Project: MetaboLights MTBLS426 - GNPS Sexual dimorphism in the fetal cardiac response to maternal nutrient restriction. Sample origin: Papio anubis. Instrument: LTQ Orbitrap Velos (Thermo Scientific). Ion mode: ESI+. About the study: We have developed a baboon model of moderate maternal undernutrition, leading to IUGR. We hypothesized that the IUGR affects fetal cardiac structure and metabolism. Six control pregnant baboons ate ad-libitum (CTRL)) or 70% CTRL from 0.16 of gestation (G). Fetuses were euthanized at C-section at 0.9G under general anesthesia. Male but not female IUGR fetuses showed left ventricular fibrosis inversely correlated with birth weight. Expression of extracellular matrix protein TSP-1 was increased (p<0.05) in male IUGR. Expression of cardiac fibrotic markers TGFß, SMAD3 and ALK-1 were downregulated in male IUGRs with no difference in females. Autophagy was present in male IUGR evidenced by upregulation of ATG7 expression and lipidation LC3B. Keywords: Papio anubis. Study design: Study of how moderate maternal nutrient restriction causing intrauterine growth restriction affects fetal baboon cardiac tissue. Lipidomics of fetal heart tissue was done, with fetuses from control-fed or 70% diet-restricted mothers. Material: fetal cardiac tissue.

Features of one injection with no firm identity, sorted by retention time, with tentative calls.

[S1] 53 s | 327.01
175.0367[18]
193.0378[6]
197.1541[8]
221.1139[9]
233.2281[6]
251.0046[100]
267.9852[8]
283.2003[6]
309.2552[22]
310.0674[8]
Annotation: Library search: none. No formula scored well.

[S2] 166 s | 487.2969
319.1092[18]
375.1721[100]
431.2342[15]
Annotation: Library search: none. No formula scored well.

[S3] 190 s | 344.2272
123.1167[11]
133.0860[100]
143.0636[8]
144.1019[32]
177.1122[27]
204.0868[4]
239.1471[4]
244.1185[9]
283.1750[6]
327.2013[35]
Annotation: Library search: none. No formula scored well. By mass alone: 123.1167 C9H15+.

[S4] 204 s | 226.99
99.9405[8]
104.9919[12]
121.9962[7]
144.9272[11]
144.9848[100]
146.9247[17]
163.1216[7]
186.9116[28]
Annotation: Likely inorganic or metal-containing ion.

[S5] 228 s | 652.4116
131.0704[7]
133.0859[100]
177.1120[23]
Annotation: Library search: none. No formula scored well. By mass alone: 131.0704 C6H11O3+.

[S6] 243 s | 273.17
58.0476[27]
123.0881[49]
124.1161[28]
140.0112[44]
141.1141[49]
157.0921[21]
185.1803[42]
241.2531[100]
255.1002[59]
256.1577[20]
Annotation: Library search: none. No formula scored well.

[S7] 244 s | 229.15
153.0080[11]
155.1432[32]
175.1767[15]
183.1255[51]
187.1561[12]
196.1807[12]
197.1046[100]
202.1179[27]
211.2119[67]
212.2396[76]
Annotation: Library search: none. No formula scored well. By mass alone: 155.1432 C10H19O+.

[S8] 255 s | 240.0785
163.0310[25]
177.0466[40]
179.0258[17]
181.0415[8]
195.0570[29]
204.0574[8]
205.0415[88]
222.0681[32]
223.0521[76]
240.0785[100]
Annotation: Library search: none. No formula scored well.
